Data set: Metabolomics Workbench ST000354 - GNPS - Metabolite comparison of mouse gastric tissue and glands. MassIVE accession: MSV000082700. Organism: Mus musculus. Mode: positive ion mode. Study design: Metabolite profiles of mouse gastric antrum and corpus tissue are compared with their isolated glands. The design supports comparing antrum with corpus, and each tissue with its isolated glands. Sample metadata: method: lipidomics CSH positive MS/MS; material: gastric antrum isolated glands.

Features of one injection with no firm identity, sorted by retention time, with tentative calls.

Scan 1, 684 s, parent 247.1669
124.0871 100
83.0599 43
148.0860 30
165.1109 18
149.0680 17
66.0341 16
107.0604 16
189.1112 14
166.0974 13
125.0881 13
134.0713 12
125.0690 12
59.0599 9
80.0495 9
Fragment formulas: 148.0860 C8H10N3+, 124.0871 C6H10N3+, 83.0599 C4H7N2+, 66.0341 C4H4N+. Ion formula probably C12H19N6+.

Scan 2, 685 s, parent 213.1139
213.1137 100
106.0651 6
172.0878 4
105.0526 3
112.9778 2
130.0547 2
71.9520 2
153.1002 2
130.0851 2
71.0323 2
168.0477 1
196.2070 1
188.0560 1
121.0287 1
Ion formula probably C12H13N4+. This scan alone may not settle the call.

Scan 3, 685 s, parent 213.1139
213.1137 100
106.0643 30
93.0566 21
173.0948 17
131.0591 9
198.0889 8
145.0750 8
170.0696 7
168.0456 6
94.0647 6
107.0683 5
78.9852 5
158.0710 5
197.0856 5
Likely formula C12H12N4 ([M+H]+, ion C12H13N4+).

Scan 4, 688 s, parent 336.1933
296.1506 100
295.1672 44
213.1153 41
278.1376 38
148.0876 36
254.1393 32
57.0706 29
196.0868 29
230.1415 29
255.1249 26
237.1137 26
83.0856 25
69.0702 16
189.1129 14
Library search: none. Formula: undetermined. Small ions: 83.0856 C6H11+, 69.0702 C5H9+.

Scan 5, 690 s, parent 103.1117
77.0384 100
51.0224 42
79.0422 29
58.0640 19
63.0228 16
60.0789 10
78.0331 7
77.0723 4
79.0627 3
Ion formula probably C6H15O+. This scan alone may not settle the call. Much of the strong signal is not assigned to this ion.

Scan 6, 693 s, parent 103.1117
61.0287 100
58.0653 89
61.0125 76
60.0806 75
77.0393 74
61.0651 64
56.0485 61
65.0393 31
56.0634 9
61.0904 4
Likely formula C6H14O ([M+H]+, ion C6H15O+). Much of the strong signal is not assigned to this ion.

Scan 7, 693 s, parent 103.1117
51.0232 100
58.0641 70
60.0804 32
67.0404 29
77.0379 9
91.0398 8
Ion formula probably C6H15O+. This scan alone may not settle the call. Much of the strong signal is not assigned to this ion.

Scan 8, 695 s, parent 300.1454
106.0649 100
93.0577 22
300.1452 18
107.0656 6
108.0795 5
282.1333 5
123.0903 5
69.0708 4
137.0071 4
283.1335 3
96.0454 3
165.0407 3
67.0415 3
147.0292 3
Ion formula probably C14H22NO6+. This spectrum alone may not be enough to confirm it.

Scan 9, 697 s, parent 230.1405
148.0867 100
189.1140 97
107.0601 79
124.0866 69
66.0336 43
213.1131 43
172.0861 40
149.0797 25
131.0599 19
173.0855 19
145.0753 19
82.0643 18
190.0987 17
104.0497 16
Ion formula probably C12H16N5+.

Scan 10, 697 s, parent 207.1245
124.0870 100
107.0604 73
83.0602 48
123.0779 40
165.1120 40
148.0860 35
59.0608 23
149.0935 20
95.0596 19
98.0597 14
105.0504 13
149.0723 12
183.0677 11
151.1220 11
Assigned ions: 124.0870 C6H10N3+, 107.0604 C6H7N2+. Ion formula probably C10H15N4O+.

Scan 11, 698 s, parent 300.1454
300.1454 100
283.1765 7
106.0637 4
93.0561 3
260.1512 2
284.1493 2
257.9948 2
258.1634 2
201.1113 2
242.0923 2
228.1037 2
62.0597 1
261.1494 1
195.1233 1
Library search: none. Formula: undetermined. Small ions: 62.0597 C2H8NO+.

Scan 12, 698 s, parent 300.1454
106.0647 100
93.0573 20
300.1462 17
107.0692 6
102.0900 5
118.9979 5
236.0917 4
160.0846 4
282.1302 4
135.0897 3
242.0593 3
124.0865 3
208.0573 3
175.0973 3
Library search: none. Candidate ion formulas, none certain: C14H22NO6+ 0.17. Small ions: 106.0647 C7H8N+.

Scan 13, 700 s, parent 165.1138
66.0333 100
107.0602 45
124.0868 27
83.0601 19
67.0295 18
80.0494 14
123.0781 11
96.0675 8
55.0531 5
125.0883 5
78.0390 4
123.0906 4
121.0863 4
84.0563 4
Likely formula C8H12N4 ([M+H]+, ion C8H13N4+).

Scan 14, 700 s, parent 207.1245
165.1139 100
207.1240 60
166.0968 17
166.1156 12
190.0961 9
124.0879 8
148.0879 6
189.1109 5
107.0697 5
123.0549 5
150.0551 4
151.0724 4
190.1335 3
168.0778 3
Peaks explained: 166.0968 C8H12N3O+, 165.1139 C8H13N4+, 123.0549 C6H7N2O+. Likely formula C10H14N4O ([M+H]+, ion C10H15N4O+).

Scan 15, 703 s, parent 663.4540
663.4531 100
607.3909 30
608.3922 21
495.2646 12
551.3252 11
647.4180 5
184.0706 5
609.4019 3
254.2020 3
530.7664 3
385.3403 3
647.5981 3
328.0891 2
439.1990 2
Ion formula probably C42H64O4P+. Another ion of the same compound would help confirm this.

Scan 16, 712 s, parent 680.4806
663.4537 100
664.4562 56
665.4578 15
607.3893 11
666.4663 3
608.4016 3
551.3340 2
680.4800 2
[M+NH4]+ of C42H63O4P, probably Tris(2,4-di-tert-butylphenyl)phosphate, CC(C)(C)c1ccc(OP(=O)(Oc2ccc(C(C)(C)C)cc2C(C)(C)C)Oc2ccc(C(C)(C)C)cc2C(C)(C)C)c(C(C)(C)C)c1. Likely class: Organic phosphoric acids and derivatives. This scan alone may not settle the call.
Possible structures for C42H63O4P [M+NH4]+ (probability): Tris(2,4-di-tert-butylphenyl)phosphate, CC(C)(C)c1ccc(OP(=O)(Oc2ccc(C(C)(C)C)cc2C(C)(C)C)Oc2ccc(C(C)(C)C)cc2C(C)(C)C)c(C(C)(C)C)c1, p=0.75; something else, p=0.25

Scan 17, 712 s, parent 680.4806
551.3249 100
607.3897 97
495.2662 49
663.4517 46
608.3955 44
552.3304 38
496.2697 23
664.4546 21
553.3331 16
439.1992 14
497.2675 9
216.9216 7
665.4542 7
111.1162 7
Ion formula probably C42H67NO4P+.

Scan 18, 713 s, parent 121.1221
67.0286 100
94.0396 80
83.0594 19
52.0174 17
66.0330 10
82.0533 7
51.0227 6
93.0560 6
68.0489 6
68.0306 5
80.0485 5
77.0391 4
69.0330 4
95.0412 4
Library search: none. Formula: undetermined.

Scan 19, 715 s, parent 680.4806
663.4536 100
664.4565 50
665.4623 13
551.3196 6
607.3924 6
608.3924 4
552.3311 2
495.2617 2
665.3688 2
[M+NH4]+ of C42H63O4P, probably Tris(2,4-di-tert-butylphenyl)phosphate, CC(C)(C)c1ccc(OP(=O)(Oc2ccc(C(C)(C)C)cc2C(C)(C)C)Oc2ccc(C(C)(C)C)cc2C(C)(C)C)c(C(C)(C)C)c1. Likely class: Organic phosphoric acids and derivatives. This scan alone may not settle the call.
Possible structures for C42H63O4P [M+NH4]+ (probability): Tris(2,4-di-tert-butylphenyl)phosphate, CC(C)(C)c1ccc(OP(=O)(Oc2ccc(C(C)(C)C)cc2C(C)(C)C)Oc2ccc(C(C)(C)C)cc2C(C)(C)C)c(C(C)(C)C)c1, p=0.75; something else, p=0.25

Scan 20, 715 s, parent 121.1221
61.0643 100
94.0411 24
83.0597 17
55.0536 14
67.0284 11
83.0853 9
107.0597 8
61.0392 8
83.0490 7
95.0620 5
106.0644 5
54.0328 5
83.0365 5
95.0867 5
The ion at 61.0643 would be the monomer if this is a proton-bound dimer. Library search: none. Formula: undetermined. Small ions: 61.0643 C3H9O+.

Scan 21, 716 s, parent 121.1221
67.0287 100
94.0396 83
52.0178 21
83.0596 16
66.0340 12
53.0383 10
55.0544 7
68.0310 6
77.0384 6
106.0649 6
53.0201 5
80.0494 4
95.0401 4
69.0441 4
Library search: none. Formula: undetermined.

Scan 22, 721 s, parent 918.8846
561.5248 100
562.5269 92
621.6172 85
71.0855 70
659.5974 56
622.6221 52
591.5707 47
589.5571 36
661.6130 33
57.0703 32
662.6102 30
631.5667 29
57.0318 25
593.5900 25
Ion formula probably C59H116NO5+.

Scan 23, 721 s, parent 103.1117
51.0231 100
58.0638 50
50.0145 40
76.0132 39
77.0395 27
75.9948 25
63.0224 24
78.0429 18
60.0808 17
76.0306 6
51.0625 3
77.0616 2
Ion formula probably C6H15O+. Much of the strong signal is not assigned to this ion.

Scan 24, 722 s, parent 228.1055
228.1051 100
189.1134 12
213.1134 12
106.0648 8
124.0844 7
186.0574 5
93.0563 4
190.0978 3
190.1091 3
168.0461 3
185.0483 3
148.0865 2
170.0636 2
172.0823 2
Ion formula probably C11H18NO2S+. This scan alone may not settle the call.

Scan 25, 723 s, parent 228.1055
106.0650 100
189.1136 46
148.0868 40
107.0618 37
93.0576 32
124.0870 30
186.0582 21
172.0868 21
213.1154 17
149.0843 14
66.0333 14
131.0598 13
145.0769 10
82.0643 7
Ion formula probably C11H18NO2S+. This scan alone may not settle the call.

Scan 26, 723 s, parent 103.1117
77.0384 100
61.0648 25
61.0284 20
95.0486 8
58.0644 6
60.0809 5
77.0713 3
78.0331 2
Ion formula probably C6H15O+. This scan alone may not settle the call. Much of the strong signal is not assigned to this ion.

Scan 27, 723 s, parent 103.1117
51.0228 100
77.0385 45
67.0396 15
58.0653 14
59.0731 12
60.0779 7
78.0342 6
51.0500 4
Ion formula probably C6H15O+. This scan alone may not settle the call.

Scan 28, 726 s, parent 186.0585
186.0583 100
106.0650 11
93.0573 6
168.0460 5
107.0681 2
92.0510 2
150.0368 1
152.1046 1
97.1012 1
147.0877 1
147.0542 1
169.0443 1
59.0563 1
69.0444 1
Likely formula C8H11NO2S ([M+H]+, ion C8H12NO2S+). This scan alone may not settle the call.

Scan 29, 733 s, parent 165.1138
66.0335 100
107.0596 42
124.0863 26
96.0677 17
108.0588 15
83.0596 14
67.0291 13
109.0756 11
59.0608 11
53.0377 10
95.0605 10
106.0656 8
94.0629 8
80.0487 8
Likely formula C8H12N4 ([M+H]+, ion C8H13N4+).
Possible structures for C8H12N4 [M+H]+ (probability): N-[(E)-ethylideneamino]-4,6-dimethylpyrimidin-2-amine, CC=NNc1nc(C)cc(C)n1, p=0.05; N-[(Z)-ethylideneamino]-2,6-dimethylpyrimidin-4-amine, CC=NNc1cc(C)nc(C)n1, p=0.04; N'-(4,6-dimethylpyrimidin-2-yl)ethanimidamide, CC(N)=Nc1nc(C)cc(C)n1, p=0.03; something else, p=0.88
